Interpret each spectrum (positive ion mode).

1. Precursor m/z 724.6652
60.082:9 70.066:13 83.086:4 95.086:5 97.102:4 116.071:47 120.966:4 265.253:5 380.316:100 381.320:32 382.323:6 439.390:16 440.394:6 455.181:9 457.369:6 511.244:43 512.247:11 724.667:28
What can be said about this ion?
Small ions: 116.071 C5H10NO2+, 70.066 C4H8N+, 60.082 C3H10N+. RT 8.6 min.

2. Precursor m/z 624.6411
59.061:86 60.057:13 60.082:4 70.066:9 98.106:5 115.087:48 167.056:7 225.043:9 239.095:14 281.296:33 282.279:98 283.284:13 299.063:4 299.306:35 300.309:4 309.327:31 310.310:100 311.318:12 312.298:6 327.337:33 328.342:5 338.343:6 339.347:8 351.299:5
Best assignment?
Small ions: 115.087 C5H11N2O+, 70.066 C4H8N+, 59.061 C2H7N2+. RT 8.9 min.

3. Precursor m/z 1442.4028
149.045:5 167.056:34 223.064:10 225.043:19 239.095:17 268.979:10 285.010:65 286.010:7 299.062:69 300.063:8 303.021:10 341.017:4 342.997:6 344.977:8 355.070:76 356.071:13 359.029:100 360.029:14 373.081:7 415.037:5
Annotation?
Reads as siloxane background ion. (p = 0.95). RT 9.0 min.

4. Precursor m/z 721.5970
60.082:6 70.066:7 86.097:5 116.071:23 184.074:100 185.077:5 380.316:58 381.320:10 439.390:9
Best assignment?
Tentative composition C40H83NO7P+. Likely class: Glycerophospholipids. The selected precursor is its M+1 isotope peak. (p = 0.87). RT 8.6 min.

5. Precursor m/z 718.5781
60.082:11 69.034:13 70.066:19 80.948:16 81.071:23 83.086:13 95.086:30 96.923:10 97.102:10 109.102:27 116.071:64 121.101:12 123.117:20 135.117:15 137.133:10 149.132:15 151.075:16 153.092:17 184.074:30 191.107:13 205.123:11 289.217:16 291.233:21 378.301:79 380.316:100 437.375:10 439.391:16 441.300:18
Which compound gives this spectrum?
Ranked ion formulas (unconfirmed): C47H76NO4+, score 0.35; C40H81NO7P+, score 0.17. Small ions: 149.132 C11H17+, 137.133 C10H17+, 135.117 C10H15+, 121.101 C9H13+, 116.071 C5H10NO2+, 109.102 C8H13+, 97.102 C7H13+, 95.086 C7H11+, 83.086 C6H11+, 81.071 C6H9+, 70.066 C4H8N+, 69.034 C4H5O+, 60.082 C3H10N+. RT 9.5 min.

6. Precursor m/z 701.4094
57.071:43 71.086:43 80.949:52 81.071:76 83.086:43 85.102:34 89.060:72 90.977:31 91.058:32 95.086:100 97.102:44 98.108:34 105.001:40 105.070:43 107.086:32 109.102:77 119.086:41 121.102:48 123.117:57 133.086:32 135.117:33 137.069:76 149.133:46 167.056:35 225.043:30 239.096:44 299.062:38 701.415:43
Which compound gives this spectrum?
Small ions: 149.133 C11H17+, 135.117 C10H15+, 133.086 C6H13O3+, 121.102 C9H13+, 119.086 C9H11+, 109.102 C8H13+, 107.086 C8H11+, 105.070 C8H9+, 97.102 C7H13+, 95.086 C7H11+, 89.060 C4H9O2+, 85.102 C6H13+, 83.086 C6H11+, 81.071 C6H9+, 71.086 C5H11+, 57.071 C4H9+. RT 9.3 min.

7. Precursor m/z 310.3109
57.071:1[C4H9+] 69.071:1[C5H9+] 71.086:1[C5H11+] 80.949:1 81.071:1[C6H9+] 83.086:1[C6H11+] 90.977:2 95.086:2[C7H11+] 97.102:1[C7H13+] 98.106:1 107.086:1[C8H11+] 109.102:1[C8H13+] 111.117:1[C8H15+] 121.101:1[C9H13+] 135.044:1 135.117:1[C10H15+] 149.133:1[C11H17+] 161.096:1 250.178:3 310.310:100[C20H40NO+ precursor]
Identity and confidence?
The ion is C20H40NO+. May be an in-source fragment. (p = 0.96). RT 8.9 min.

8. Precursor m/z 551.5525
57.071:11[C4H9+] 71.086:8[C5H11+] 81.071:8[C6H9+] 83.086:6[C6H11+] 85.102:6[C6H13+] 95.086:11[C7H11+] 97.102:5[C7H13+] 109.102:7[C8H13+] 123.117:5 267.280:6[C17H35N2+] 268.264:28[C17H34NO+] 281.296:21[C18H37N2+] 282.279:100[C18H36NO+] 283.283:13 295.311:24[C19H39N2+] 296.295:97[C19H38NO+] 297.299:14 299.306:11 309.327:5[C20H41N2+] 310.311:26[C20H40NO+] 313.322:11[C19H41N2O+] 327.078:12 383.141:37 384.144:8 439.204:53 440.208:13 495.267:26 496.271:7
Annotation?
Tentative composition C35H71N2O2+. (p = 0.61). RT 8.7 min.
Ranked candidates for C35H70N2O2 [M+H]+: N-[2-(hexadecanoylamino)ethyl]heptadecanamide, CCCCCCCCCCCCCCCCC(=O)NCCNC(=O)CCCCCCCCCCCCCCC, p=10% | N-[(hexadecanoylamino)methyl]octadecanamide, CCCCCCCCCCCCCCCCCC(=O)NCNC(=O)CCCCCCCCCCCCCCC, p=4% | none of these, p=86%

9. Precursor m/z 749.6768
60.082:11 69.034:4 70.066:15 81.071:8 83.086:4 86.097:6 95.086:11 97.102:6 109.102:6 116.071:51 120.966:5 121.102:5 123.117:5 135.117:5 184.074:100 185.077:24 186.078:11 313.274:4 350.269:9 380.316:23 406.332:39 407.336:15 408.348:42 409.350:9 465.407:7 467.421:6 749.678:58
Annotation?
Small ions: 116.071 C5H10NO2+, 109.102 C8H13+, 97.102 C7H13+, 95.086 C7H11+, 86.097 C5H12N+, 81.071 C6H9+, 70.066 C4H8N+, 60.082 C3H10N+. RT 8.6 min.

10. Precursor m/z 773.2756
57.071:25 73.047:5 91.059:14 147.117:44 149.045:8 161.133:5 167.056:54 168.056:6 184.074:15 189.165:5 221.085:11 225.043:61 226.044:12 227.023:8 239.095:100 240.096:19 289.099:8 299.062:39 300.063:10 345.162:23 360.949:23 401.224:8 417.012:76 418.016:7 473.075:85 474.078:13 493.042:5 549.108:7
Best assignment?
Reads as siloxane background ion. A better scan would help confirm this. (p = 0.93). RT 9.2 min.

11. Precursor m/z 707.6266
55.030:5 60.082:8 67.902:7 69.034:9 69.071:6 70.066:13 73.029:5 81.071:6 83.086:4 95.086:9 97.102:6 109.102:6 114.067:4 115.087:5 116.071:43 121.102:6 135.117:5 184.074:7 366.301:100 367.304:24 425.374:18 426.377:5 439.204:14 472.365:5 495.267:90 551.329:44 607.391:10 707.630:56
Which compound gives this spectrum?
Small ions: 121.102 C9H13+, 116.071 C5H10NO2+, 115.087 C5H11N2O+, 109.102 C8H13+, 97.102 C7H13+, 95.086 C7H11+, 81.071 C6H9+, 70.066 C4H8N+, 69.071 C5H9+, 69.034 C4H5O+, 60.082 C3H10N+, 55.030 C2H3N2+. RT 9.3 min.

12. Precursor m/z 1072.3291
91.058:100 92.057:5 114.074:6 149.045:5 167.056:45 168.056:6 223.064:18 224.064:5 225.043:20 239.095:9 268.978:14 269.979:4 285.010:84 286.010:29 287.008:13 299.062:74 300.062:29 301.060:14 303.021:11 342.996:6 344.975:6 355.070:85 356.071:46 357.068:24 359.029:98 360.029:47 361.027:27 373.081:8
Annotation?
Reads as siloxane background ion. (p = 0.95). RT 9.0 min.

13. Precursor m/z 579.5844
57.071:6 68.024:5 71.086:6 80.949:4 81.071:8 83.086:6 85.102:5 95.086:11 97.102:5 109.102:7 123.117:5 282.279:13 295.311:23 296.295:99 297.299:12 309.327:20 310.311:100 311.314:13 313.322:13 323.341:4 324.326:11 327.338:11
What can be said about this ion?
Ranked ion formulas (unconfirmed): C37H75N2O2+, score 0.26. Small ions: 109.102 C8H13+, 97.102 C7H13+, 95.086 C7H11+, 83.086 C6H11+, 81.071 C6H9+, 71.086 C5H11+, 57.071 C4H9+. RT 9.1 min.

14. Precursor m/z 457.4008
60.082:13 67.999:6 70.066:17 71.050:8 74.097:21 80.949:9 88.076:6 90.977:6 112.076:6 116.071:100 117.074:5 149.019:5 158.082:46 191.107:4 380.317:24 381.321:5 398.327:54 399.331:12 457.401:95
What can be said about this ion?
Ranked ion formulas (unconfirmed): C26H53N2O4+, score 0.51. Top candidate: [M+H]+ of C26H52N2O4. Assuming C26H53N2O4+: fragments: 398.327 C23H44NO4+, 380.317 C23H42NO3+, 191.107 C12H15O2+, 158.082 C7H12NO3+, 116.071 C5H10NO2+, 112.076 C6H10NO+, 88.076 C4H10NO+, 74.097 C4H12N+, 71.050 C4H7O+, 70.066 C4H8N+, 60.082 C3H10N+. RT 9.0 min.

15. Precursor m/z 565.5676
60.045:10[C2H6NO+] 264.269:5[C18H34N+] 281.296:21[C18H37N2+] 282.279:100[C18H36NO+] 283.283:13 299.306:11[C18H39N2O+] 300.287:5 309.327:20[C20H41N2+] 310.310:93 311.314:13 327.337:9[C20H43N2O+]
Which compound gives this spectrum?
[M+H]+ of C36H72N2O2; probably N-[2-(hexadecanoylamino)ethyl]octadecanamide, CCCCCCCCCCCCCCCCCC(=O)NCCNC(=O)CCCCCCCCCCCCCCC or a near isomer. Likely class: Fatty Acyls. (p = 0.73). RT 8.8 min.
Ranked candidates for C36H72N2O2 [M+H]+: N-[2-(hexadecanoylamino)ethyl]octadecanamide, CCCCCCCCCCCCCCCCCC(=O)NCCNC(=O)CCCCCCCCCCCCCCC, p=73% | none of these, p=27%

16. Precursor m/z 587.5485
57.071:4[C4H9+] 69.071:1[C5H9+] 71.086:4[C5H11+] 81.071:3[C6H9+] 83.086:3[C6H11+] 85.102:4[C6H13+] 95.086:5[C7H11+] 97.102:2[C7H13+] 98.110:1 109.102:3[C8H13+] 123.117:1 239.238:2[C16H31O+] 313.274:20 314.277:4 551.505:2 587.550:100[C36H72N2NaO2+ precursor]
What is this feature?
Tentative composition C36H72N2NaO2+. Another ion of the same compound would help confirm this. (p = 0.69). RT 9.0 min.

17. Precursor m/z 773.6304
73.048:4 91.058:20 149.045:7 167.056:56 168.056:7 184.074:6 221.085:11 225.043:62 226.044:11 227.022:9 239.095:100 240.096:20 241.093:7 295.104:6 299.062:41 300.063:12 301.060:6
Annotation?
Reads as siloxane background ion. (p = 0.95). RT 9.2 min.

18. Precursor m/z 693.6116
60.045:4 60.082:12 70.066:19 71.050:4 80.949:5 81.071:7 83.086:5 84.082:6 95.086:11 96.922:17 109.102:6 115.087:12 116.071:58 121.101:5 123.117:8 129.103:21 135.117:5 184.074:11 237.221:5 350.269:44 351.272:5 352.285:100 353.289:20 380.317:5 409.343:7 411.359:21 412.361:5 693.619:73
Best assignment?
Small ions: 129.103 C6H13N2O+, 121.101 C9H13+, 116.071 C5H10NO2+, 115.087 C5H11N2O+, 109.102 C8H13+, 95.086 C7H11+, 84.082 C5H10N+, 83.086 C6H11+, 81.071 C6H9+, 70.066 C4H8N+, 60.082 C3H10N+. RT 9.4 min.

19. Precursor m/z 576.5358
57.071:37[C4H9+] 67.055:33[C5H7+] 67.914:54 69.071:35[C5H9+] 71.086:38[C5H11+] 73.029:41[C3H5O2+] 80.949:35 81.071:72[C6H9+] 83.086:47[C6H11+] 85.102:28[C6H13+] 89.060:31 95.086:100[C7H11+] 97.102:48[C7H13+] 98.106:23 107.086:17[C8H11+] 109.102:50[C8H13+] 111.117:24[C8H15+] 121.102:38[C9H13+] 123.117:44 133.086:18 135.117:27[C10H15+] 137.133:15[C10H17+] 202.107:15 262.254:18[C18H32N+] 263.257:16 282.279:16 283.263:14 310.311:18[C20H40NO+]
Identity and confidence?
C37H70NO3+; most likely C37H66O3 as [M+NH4]+. No structure assigned. (p = 0.70). RT 8.7 min.
Ranked candidates for C37H66O3 [M+NH4]+: Epomusenin A, CCCCCCCCCCCCC=CCCC1OC1CCCCCCCCCCCCCCC1=CC(C)OC1=O, p=7% | CCCCCCCCCCCCCCC1OC1CCC=CCCCCCCCCCCCCC1=CC(C)OC1=O (in silico), p=4% | none of these, p=89%

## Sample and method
Organism: Mus musculus
Mass spectrometer: Q Exactive Plus
Study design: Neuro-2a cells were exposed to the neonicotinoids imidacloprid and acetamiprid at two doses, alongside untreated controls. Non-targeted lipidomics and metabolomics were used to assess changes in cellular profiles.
Material: cells
Strain: Neuro-2a
Treatment: imidacloprid
Data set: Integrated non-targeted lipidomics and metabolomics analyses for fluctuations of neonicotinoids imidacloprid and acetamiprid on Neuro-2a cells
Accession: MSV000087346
